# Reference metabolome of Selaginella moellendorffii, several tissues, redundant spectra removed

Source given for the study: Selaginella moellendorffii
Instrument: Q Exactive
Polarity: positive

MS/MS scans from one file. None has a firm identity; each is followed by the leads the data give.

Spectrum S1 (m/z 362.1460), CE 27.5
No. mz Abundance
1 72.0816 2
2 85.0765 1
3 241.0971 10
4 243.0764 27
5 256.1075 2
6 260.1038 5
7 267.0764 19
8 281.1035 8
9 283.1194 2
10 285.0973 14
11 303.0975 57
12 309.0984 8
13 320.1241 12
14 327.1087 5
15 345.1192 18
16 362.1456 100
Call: C16H20N5O5+; most likely C16H19N5O5 as [M+H]+. No structure assigned.
Annotated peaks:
- 362.1456 = C16H20N5O5+ precursor
- 345.1192 = C16H17N4O5+ (NH3 lost)
- 327.1087 = C16H15N4O4+ (H2O + NH3 lost)
- 320.1241 = C15H18N3O5+ (CH2N2 lost)
- 309.0984 = C16H13N4O3+ (2 H2O + NH3 lost)
- 303.0975 = C15H15N2O5+ (CH5N3 lost)
- 281.1035 = C15H13N4O2+ (CH7NO3 lost)
- 267.0764 = C15H11N2O3+ (CH9N3O2 lost)
- 260.1038 = C13H14N3O3+
- 243.0764 = C13H11N2O3+
- 241.0971 = C14H13N2O2+

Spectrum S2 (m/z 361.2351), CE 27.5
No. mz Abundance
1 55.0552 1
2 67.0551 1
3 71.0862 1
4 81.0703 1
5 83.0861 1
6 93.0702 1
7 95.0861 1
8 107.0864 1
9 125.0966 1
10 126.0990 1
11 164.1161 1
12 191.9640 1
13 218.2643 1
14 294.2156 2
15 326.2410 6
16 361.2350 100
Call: C20H34NaO4+; most likely C20H34O4 as [M+Na]+. No structure assigned.

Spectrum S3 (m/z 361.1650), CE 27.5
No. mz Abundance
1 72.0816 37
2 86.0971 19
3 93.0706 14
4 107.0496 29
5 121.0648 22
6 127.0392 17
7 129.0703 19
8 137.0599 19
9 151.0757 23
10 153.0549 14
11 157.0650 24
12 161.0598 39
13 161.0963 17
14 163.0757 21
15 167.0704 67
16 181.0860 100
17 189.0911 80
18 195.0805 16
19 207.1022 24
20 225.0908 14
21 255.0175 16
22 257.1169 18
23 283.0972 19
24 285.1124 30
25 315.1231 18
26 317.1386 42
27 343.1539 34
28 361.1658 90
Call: Possibly a dimer of the ion at 181.0860. Losses from the precursor: H2O to 343.1539, C2H6O to 315.1231. Fragments with one fitting formula: 153.0549 C8H9O3+, 129.0703 C10H9+, 127.0392 C6H7O3+, 121.0648 C8H9O+, 107.0496 C7H7O+, 93.0706 C7H9+, 86.0971 C5H12N+. No confident formula. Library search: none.

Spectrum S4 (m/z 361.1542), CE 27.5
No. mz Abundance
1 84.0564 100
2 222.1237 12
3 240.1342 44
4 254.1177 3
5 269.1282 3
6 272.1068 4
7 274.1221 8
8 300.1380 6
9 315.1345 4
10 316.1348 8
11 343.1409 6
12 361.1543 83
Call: Tentative formulas, best first: C14H25N4O5S+ 0.26. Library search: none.

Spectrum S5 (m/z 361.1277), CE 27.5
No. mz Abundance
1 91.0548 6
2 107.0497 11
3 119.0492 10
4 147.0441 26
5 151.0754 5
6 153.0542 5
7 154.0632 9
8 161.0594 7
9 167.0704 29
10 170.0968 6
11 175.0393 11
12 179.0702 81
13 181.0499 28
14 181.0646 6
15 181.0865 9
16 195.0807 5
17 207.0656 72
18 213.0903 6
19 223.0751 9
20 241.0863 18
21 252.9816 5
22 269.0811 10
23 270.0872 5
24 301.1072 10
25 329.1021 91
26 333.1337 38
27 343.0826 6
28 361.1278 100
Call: C19H21O7+; most likely C19H20O7 as [M+H]+. No structure assigned.
Annotated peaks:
- 361.1278 = C19H21O7+ precursor
- 333.1337 = C18H21O6+ (CO lost)
- 329.1021 = C18H17O6+ (CH4O lost)
- 301.1072 = C17H17O5+ (C2H4O2 lost)
- 269.0811 = C16H13O4+ (C3H8O3 lost)
- 241.0863 = C15H13O3+
- 223.0751 = C15H11O2+
- 207.0656 = C11H11O4+
- 195.0807 = C14H11O+
- 181.0865 = C10H13O3+
- 181.0646 = C13H9O+
- 181.0499 = C9H9O4+
- 179.0702 = C10H11O3+
- 175.0393 = C10H7O3+
- 167.0704 = C9H11O3+
- 161.0594 = C10H9O2+
- 153.0542 = C8H9O3+
- 151.0754 = C9H11O2+
- 147.0441 = C9H7O2+
- 119.0492 = C8H7O+
- 107.0497 = C7H7O+
- 91.0548 = C7H7+

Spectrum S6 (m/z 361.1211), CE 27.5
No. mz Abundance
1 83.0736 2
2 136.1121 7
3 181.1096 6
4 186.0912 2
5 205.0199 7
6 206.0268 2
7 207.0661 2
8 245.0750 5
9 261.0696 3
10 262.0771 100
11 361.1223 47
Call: Fragments with one fitting formula: 136.1121 C9H14N+. Tentative formulas, best first: C18H21N2O4S+ 0.18. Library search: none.

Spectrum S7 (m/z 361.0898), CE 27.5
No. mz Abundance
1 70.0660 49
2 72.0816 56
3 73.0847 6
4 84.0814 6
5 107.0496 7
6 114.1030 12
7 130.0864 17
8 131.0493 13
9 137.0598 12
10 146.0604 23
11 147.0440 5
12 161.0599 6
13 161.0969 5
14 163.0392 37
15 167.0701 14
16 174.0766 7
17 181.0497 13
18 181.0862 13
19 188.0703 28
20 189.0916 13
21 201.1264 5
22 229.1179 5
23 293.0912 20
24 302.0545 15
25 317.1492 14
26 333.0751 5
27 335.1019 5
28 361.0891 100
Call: Fragments with one fitting formula: 174.0766 C7H12NO4+, 130.0864 C6H12NO2+, 114.1030 C5H12N3+, 107.0496 C7H7O+, 84.0814 C5H10N+. No confident formula. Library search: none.

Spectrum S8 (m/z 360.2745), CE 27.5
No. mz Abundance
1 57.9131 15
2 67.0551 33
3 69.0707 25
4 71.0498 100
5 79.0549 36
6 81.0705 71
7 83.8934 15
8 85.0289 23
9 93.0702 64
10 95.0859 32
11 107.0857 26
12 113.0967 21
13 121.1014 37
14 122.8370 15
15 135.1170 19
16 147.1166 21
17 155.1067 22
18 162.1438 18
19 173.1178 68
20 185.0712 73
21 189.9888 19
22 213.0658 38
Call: Ion formula probably C19H38NO5+.
Annotated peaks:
- 173.1178 = C9H17O3+
- 155.1067 = C9H15O2+
- 147.1166 = C11H15+
- 135.1170 = C10H15+
- 121.1014 = C9H13+
- 113.0967 = C7H13O+
- 107.0857 = C8H11+
- 95.0859 = C7H11+
- 93.0702 = C7H9+
- 85.0289 = C4H5O2+
- 81.0705 = C6H9+
- 79.0549 = C6H7+
- 71.0498 = C4H7O+
- 69.0707 = C5H9+
- 67.0551 = C5H7+

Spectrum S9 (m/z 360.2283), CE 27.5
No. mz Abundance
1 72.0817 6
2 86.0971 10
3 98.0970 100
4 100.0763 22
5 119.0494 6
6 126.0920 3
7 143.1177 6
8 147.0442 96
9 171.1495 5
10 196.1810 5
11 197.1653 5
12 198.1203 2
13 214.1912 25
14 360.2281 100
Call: C20H30N3O3+; most likely C20H29N3O3 as [M+H]+. No structure assigned.
Annotated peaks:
- 360.2281 = C20H30N3O3+ precursor
- 214.1912 = C11H24N3O+
- 197.1653 = C11H21N2O+
- 196.1810 = C11H22N3+
- 171.1495 = C9H19N2O+
- 147.0442 = C9H7O2+
- 143.1177 = C7H15N2O+
- 119.0494 = C8H7O+
- 100.0763 = C5H10NO+
- 98.0970 = C6H12N+
- 86.0971 = C5H12N+
- 72.0817 = C4H10N+

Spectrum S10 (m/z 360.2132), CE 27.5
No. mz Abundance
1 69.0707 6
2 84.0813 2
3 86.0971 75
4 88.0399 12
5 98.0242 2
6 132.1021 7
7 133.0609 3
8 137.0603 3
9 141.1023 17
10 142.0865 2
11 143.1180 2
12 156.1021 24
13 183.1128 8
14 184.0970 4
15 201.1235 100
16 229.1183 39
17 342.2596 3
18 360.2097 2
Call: [M+H]+ of C16H29N3O6; a weak lead is Asp-Leu-Ile, CCC(C)C(NC(=O)C(CC(C)C)NC(=O)C(N)CC(=O)O)C(=O)O or something close to it. Class: Polypeptides.
Candidates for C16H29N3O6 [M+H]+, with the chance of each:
- Asp-Ile-Ile, CCC(C)C(NC(=O)C(NC(=O)C(N)CC(=O)O)C(C)CC)C(=O)O 11%
- Asp-Leu-Ile, CCC(C)C(NC(=O)C(CC(C)C)NC(=O)C(N)CC(=O)O)C(=O)O 8%
- Asp-Leu-Leu, CC(C)CC(NC(=O)C(CC(C)C)NC(=O)C(N)CC(=O)O)C(=O)O 7%
- Asp-Ile-Leu, CCC(C)C(NC(=O)C(N)CC(=O)O)C(=O)NC(CC(C)C)C(=O)O 7%
- something else 67%
Annotated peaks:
- 360.2097 = C16H30N3O6+ precursor
- 229.1183 = C10H17N2O4+
- 201.1235 = C9H17N2O3+
- 183.1128 = C9H15N2O2+
- 156.1021 = C8H14NO2+
- 141.1023 = C7H13N2O+
- 132.1021 = C6H14NO2+
- 88.0399 = C3H6NO2+
- 86.0971 = C5H12N+
- 69.0707 = C5H9+

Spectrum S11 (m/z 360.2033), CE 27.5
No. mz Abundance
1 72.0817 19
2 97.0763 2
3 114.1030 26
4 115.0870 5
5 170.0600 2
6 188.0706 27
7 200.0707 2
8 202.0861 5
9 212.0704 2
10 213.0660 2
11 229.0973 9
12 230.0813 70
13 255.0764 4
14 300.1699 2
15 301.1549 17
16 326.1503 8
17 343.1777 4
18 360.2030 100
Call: C18H26N5O3+; most likely C18H25N5O3 as [M+H]+. No structure assigned.
Annotated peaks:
- 360.2030 = C18H26N5O3+ precursor
- 343.1777 = C18H23N4O3+ (NH3 lost)
- 301.1549 = C17H21N2O3+ (CH5N3 lost)
- 230.0813 = C13H12NO3+
- 229.0973 = C13H13N2O2+
- 202.0861 = C12H12NO2+
- 188.0706 = C11H10NO2+
- 115.0870 = C5H11N2O+
- 114.1030 = C5H12N3+
- 72.0817 = C4H10N+

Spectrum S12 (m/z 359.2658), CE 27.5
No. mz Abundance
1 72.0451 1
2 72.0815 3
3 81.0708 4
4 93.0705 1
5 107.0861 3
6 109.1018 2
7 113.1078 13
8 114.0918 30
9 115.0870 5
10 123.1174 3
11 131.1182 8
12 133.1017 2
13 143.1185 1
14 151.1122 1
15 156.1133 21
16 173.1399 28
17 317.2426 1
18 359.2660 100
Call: Ion formula probably C17H35N4O4+.
Annotated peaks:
- 359.2660 = C17H35N4O4+ precursor
- 173.1399 = C7H17N4O+
- 156.1133 = C7H14N3O+
- 133.1017 = C10H13+
- 131.1182 = C6H15N2O+
- 123.1174 = C9H15+
- 115.0870 = C5H11N2O+
- 114.0918 = C6H12NO+
- 113.1078 = C6H13N2+
- 109.1018 = C8H13+
- 107.0861 = C8H11+
- 81.0708 = C6H9+
- 72.0815 = C4H10N+

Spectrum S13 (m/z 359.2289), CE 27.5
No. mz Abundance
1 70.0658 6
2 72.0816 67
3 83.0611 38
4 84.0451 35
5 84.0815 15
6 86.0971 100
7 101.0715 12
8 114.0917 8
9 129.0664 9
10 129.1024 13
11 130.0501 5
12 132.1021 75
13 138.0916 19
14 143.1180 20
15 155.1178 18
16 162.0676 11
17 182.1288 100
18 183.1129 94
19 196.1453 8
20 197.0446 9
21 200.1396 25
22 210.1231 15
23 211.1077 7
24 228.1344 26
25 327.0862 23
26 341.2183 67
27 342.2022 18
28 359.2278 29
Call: [M+H]+ of C16H30N4O5; a weak lead is Gln-Val-Leu, CC(C)CC(NC(=O)C(NC(=O)C(N)CCC(N)=O)C(C)C)C(=O)O or something close to it.
Candidates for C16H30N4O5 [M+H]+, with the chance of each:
- Gln-Val-Leu, CC(C)CC(NC(=O)C(NC(=O)C(N)CCC(N)=O)C(C)C)C(=O)O 33%
- Gln-Val-Ile, CCC(C)C(NC(=O)C(NC(=O)C(N)CCC(N)=O)C(C)C)C(=O)O 12%
- something else 55%
Annotated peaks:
- 359.2278 = C16H31N4O5+ precursor
- 342.2022 = C16H28N3O5+ (NH3 lost)
- 341.2183 = C16H29N4O4+ (H2O lost)
- 228.1344 = C10H18N3O3+
- 211.1077 = C10H15N2O3+
- 210.1231 = C10H16N3O2+
- 200.1396 = C9H18N3O2+
- 197.0446 = C9H9O5+
- 196.1453 = C10H18N3O+
- 183.1129 = C9H15N2O2+
- 182.1288 = C9H16N3O+
- 162.0676 = C10H10O2+•
- 155.1178 = C8H15N2O+
- 143.1180 = C7H15N2O+
- 138.0916 = C8H12NO+
- 132.1021 = C6H14NO2+
- 130.0501 = C5H8NO3+
- 129.1024 = C6H13N2O+
- 129.0664 = C5H9N2O2+
- 114.0917 = C6H12NO+
- 101.0715 = C4H9N2O+
- 86.0971 = C5H12N+
- 84.0815 = C5H10N+
- 84.0451 = C4H6NO+
- 83.0611 = C4H7N2+
- 72.0816 = C4H10N+
- 70.0658 = C4H8N+

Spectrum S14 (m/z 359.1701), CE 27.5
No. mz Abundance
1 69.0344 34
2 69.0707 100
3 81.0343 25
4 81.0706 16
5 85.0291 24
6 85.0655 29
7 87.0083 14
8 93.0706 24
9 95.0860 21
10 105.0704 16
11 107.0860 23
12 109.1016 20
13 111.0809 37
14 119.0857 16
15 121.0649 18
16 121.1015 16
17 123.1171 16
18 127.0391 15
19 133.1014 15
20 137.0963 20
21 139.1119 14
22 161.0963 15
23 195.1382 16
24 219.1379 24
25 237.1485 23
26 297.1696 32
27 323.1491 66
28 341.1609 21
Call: C17H27O8+; most likely C17H26O8 as [M+H]+. No structure assigned.
Annotated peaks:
- 341.1609 = C17H25O7+ (H2O lost)
- 323.1491 = C17H23O6+ (2 H2O lost)
- 297.1696 = C16H25O5+ (CH2O3 lost)
- 237.1485 = C14H21O3+
- 219.1379 = C14H19O2+
- 195.1382 = C12H19O2+
- 161.0963 = C11H13O+
- 139.1119 = C9H15O+
- 137.0963 = C9H13O+
- 133.1014 = C10H13+
- 127.0391 = C6H7O3+
- 123.1171 = C9H15+
- 121.1015 = C9H13+
- 121.0649 = C8H9O+
- 119.0857 = C9H11+
- 111.0809 = C7H11O+
- 109.1016 = C8H13+
- 107.0860 = C8H11+
- 105.0704 = C8H9+
- 95.0860 = C7H11+
- 93.0706 = C7H9+
- 87.0083 = C3H3O3+
- 85.0655 = C5H9O+
- 85.0291 = C4H5O2+
- 81.0706 = C6H9+
- 81.0343 = C5H5O+
- 69.0707 = C5H9+
- 69.0344 = C4H5O+

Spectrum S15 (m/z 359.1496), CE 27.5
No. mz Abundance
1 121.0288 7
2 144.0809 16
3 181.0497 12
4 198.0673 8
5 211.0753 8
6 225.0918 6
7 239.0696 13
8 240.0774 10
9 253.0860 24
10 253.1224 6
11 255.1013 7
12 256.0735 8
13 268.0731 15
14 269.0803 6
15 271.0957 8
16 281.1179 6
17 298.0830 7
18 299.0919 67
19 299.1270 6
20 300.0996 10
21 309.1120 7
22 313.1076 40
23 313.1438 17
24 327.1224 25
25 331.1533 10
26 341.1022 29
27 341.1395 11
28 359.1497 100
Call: [M+H]+ of C20H22O6; a weak lead is COc1cc(-c2cc3cc(CCCO)cc(OC)c3o2)cc(OC)c1O or something close to it.
Candidates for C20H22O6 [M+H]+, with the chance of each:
- COc1cc(-c2cc3cc(CCCO)cc(OC)c3o2)cc(OC)c1O 26%
- something else 74%
Annotated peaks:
- 359.1497 = C20H23O6+ precursor
- 341.1395 = C20H21O5+ (H2O lost)
- 327.1224 = C19H19O5+ (CH4O lost)
- 313.1438 = C19H21O4+ (CH2O2 lost)
- 313.1076 = C18H17O5+ (C2H6O lost)
- 309.1120 = C19H17O4+ (CH6O2 lost)
- 300.0996 = C17H16O5+•
- 299.0919 = C17H15O5+ (C3H8O lost)
- 281.1179 = C18H17O3+ (C2H6O3 lost)
- 268.0731 = C16H12O4+•
- 256.0735 = C15H12O4+•
- 255.1013 = C16H15O3+
- 253.1224 = C17H17O2+
- 253.0860 = C16H13O3+
- 225.0918 = C15H13O2+
- 211.0753 = C14H11O2+
- 198.0673 = C13H10O2+•
- 181.0497 = C9H9O4+
- 121.0288 = C7H5O2+

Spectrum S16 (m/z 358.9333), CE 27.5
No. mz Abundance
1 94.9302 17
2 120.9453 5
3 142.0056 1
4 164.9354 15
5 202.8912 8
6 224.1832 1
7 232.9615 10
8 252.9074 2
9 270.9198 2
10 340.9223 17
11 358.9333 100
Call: Likely inorganic or metal-containing ion.

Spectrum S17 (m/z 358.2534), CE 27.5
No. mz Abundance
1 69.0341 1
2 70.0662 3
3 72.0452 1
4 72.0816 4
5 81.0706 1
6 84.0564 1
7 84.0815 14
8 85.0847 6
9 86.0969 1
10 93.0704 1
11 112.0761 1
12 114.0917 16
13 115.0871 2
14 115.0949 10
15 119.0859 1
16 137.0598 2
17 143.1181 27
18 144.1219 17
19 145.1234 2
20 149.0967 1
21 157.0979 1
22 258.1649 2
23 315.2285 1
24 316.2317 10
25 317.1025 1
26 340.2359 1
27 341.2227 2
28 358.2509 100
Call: Fragments with one fitting formula: 143.1181 C7H15N2O+, 115.0871 C5H11N2O+, 114.0917 C6H12NO+, 93.0704 C7H9+, 84.0815 C5H10N+. No confident formula. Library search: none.

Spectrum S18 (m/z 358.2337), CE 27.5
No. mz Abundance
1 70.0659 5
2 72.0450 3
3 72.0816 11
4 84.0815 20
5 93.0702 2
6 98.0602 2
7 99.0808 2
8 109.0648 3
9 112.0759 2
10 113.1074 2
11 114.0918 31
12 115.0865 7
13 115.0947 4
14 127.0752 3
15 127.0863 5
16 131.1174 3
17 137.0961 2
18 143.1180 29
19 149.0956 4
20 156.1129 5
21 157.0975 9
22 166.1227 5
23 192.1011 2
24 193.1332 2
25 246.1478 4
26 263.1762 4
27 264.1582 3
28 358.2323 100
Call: Fragments with one fitting formula: 166.1227 C10H16NO+, 157.0975 C7H13N2O2+, 156.1129 C7H14N3O+, 143.1180 C7H15N2O+, 137.0961 C9H13O+, 127.0752 C7H11O2+, 115.0865 C5H11N2O+, 114.0918 C6H12NO+, 113.1074 C6H13N2+, 112.0759 C6H10NO+, 109.0648 C7H9O+, 99.0808 C6H11O+, 98.0602 C5H8NO+, 93.0702 C7H9+, 72.0450 C3H6NO+. No confident formula. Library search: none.

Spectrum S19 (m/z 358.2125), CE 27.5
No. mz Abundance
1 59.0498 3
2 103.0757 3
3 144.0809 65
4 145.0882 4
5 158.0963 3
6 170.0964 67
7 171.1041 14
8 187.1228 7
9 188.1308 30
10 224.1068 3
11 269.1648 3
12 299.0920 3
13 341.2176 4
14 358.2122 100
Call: C20H28N3O3+; most likely C20H27N3O3 as [M+H]+. No structure assigned.
Annotated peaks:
- 358.2122 = C20H28N3O3+ precursor
- 224.1068 = C15H14NO+
- 188.1308 = C12H16N2+•
- 187.1228 = C12H15N2+
- 171.1041 = C12H13N+•
- 170.0964 = C12H12N+
- 144.0809 = C10H10N+
- 103.0757 = C5H11O2+
- 59.0498 = C3H7O+
